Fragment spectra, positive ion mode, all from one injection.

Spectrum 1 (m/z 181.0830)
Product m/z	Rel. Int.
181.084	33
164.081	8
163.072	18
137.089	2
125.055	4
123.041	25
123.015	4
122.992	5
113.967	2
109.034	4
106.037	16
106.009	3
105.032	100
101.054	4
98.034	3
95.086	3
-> Reads as inorganic or metal-containing ion. This scan alone may not settle the call. RT = 205 s

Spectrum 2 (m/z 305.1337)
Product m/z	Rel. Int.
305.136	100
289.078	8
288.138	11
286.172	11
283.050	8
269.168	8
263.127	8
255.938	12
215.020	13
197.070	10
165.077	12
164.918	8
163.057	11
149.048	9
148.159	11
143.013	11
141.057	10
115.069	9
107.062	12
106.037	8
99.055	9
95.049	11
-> Tentative composition C15H22NaO5+. This ion alone may not settle the call. RT = 205 s

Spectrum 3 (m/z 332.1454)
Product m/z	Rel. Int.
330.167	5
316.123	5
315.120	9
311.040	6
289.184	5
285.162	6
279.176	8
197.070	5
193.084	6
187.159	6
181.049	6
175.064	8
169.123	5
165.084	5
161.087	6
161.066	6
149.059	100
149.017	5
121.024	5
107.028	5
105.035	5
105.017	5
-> Likely Diethylene glycol dibenzoate, O=C(OCCOCCOC(=O)c1ccccc1)c1ccccc1 (C18H18O5, [M+NH4]+). This scan alone may not settle the call. RT = 208 s.
Chance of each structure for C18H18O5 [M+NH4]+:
72% Diethylene glycol dibenzoate, O=C(OCCOCCOC(=O)c1ccccc1)c1ccccc1
28% none of these
Annotated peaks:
105.017 = C3H5O4+
149.059 = C9H9O2+ (loss of C9H13NO3)
169.123 = C10H17O2+ (loss of C8H5NO3)
181.049 = C9H9O4+ (loss of C9H13NO)
193.084 = C11H13O3+ (loss of C7H9NO2)
315.120 = C18H19O5+ (loss of NH3)

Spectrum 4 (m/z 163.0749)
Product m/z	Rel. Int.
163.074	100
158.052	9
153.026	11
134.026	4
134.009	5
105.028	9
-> The ion is C10H11O2+. This scan alone may not settle the call. RT = 209 s

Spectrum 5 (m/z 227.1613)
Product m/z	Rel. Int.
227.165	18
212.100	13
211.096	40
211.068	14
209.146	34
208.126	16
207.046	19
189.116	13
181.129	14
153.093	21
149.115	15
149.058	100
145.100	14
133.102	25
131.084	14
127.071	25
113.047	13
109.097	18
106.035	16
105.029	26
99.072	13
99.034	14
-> Tentative composition C13H23O3+. This scan alone may not settle the call. Some main peaks are unassigned, so the spectrum may be mixed. RT = 210 s

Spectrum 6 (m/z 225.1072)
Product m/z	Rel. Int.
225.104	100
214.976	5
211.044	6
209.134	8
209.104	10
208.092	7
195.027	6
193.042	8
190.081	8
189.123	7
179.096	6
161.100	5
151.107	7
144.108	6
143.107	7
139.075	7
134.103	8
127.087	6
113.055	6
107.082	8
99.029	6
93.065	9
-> The ion at 113.055 would be the monomer if this is a proton-bound dimer. Neutral losses: C2H2O3 to 151.107, C5H8O4 to 93.065. Fragments with one fitting formula: 151.107 C5H15N2O3+. Formula: undetermined. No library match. RT = 211 s

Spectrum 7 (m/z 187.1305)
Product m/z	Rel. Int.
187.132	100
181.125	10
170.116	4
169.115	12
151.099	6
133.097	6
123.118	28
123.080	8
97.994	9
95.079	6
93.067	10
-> The ion is C10H19O3+. This scan alone may not settle the call. RT = 212 s

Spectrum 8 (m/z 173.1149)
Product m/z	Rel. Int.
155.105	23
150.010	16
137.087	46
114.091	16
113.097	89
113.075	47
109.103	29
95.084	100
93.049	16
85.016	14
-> Tentative composition C9H17O3+. This scan alone may not settle the call. Some main peaks are unassigned, so the spectrum may be mixed. RT = 215 s

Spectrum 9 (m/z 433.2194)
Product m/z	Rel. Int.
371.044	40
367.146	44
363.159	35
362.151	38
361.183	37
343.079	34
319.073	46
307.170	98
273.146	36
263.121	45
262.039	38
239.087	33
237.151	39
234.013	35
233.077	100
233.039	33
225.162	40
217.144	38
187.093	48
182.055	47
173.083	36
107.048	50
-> The ion is C24H33O7+. This scan alone may not settle the call. Some main peaks are unassigned, so the spectrum may be mixed. RT = 217 s

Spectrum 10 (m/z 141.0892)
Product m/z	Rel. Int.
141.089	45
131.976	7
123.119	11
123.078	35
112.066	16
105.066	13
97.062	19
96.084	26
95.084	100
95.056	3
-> The ion is C8H13O2+. This scan alone may not settle the call. RT = 217 s

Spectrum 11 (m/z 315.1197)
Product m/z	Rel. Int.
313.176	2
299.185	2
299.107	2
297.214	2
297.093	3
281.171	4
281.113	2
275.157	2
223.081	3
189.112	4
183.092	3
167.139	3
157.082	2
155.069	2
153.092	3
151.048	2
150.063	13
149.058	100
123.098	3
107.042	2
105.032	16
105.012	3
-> The ion is C18H19O5+. This scan alone may not settle the call. Some main peaks are unassigned, so the spectrum may be mixed. RT = 218 s

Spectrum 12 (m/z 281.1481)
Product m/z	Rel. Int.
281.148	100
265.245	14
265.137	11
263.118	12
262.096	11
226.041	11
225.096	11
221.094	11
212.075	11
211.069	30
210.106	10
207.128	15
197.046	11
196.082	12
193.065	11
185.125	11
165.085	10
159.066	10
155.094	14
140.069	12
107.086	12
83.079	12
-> Tentative composition C14H21N2O4+. This spectrum alone may not be enough to confirm it. RT = 218 s

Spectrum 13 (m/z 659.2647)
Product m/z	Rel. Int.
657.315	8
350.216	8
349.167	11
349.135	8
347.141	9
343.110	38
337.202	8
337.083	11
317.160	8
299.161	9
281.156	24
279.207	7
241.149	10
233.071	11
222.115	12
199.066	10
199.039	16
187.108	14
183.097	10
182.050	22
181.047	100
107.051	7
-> Tentative composition C34H43O13+. This scan alone may not settle the call. Some main peaks are unassigned, so the spectrum may be mixed. RT = 218 s

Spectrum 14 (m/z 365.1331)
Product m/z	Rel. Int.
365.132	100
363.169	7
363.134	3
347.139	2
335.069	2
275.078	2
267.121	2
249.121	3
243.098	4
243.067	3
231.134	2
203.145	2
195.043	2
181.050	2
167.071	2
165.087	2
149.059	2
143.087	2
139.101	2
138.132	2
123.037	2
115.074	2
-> Tentative composition C20H22NaO5+. This ion alone may not settle the call. RT = 219 s

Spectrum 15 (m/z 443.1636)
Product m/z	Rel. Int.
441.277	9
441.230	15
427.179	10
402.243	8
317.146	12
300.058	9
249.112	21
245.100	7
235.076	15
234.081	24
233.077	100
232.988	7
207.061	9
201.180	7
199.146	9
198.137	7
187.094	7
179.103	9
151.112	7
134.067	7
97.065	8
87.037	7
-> Tentative composition C22H28NaO8+. This scan alone may not settle the call. RT = 220 s.
Annotated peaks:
97.065 = C6H9O+
151.112 = C10H15O+
179.103 = C9H16NaO2+
187.094 = C7H16NaO4+
207.061 = C9H12NaO4+
233.077 = C11H14NaO4+

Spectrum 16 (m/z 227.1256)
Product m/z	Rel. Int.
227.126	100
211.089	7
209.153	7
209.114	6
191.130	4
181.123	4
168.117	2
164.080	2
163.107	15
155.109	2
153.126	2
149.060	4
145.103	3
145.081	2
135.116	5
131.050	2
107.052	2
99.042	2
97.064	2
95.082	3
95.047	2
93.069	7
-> The ion is C12H19O4+. This scan alone may not settle the call. RT = 220 s

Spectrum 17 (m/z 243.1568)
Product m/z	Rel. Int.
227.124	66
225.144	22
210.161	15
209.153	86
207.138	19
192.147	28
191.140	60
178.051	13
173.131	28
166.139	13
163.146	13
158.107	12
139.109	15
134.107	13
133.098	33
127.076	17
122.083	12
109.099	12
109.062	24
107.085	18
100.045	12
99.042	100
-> Tentative composition C13H23O4+. This scan alone may not settle the call. Some main peaks are unassigned, so the spectrum may be mixed. RT = 221 s

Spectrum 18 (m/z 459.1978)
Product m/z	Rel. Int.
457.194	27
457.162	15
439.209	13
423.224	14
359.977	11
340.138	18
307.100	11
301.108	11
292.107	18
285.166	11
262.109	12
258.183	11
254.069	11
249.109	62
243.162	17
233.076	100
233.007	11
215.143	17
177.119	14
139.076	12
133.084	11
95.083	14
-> Tentative composition C23H32NaO8+. RT = 221 s.
Annotated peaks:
139.076 = C8H11O2+
215.143 = C15H19O+
233.076 = C11H14NaO4+
249.109 = C12H18NaO4+
301.108 = C17H17O5+ (loss of C6H15NaO3)

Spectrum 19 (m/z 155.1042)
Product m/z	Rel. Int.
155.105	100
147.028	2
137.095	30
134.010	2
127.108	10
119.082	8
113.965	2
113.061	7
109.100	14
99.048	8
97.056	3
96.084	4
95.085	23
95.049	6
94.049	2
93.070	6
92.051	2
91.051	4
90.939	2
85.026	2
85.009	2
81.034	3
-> Neutral losses: H2O to 137.095, CH2O2 to 109.100, C2H4O2 to 95.085. Tentative formulas, best first: C7H16NaO2+ (56% of fragment height). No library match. RT = 223 s

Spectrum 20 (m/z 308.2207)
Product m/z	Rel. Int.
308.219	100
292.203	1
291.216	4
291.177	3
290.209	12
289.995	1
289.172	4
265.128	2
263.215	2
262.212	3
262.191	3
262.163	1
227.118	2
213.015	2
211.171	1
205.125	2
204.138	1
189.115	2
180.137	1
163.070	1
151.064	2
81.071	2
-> Tentative composition C18H30NO3+. RT = 223 s

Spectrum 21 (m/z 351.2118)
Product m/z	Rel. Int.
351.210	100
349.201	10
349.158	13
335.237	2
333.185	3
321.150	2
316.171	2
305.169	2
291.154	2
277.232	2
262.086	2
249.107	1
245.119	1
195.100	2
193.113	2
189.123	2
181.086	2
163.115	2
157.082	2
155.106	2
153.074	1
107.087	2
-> Neutral losses: C2H6O to 305.169. Fragments with one fitting formula: 107.087 C8H11+. Formula: undetermined. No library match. RT = 225 s

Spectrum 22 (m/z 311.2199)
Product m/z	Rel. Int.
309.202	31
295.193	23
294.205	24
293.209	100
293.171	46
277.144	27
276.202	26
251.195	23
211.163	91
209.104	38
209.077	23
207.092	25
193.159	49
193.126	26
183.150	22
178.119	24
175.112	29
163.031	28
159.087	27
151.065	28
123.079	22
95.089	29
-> Tentative composition C18H31O4+. This scan alone may not settle the call. Some main peaks are unassigned, so the spectrum may be mixed. RT = 227 s

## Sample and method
Organism: Homo sapiens
Mass spectrometer: maXis
Extract: 80% methanol
Method: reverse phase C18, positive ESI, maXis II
Clinical group: deceased
Material: skin swab
Treatment: decomposition of donor body outdoors
Project: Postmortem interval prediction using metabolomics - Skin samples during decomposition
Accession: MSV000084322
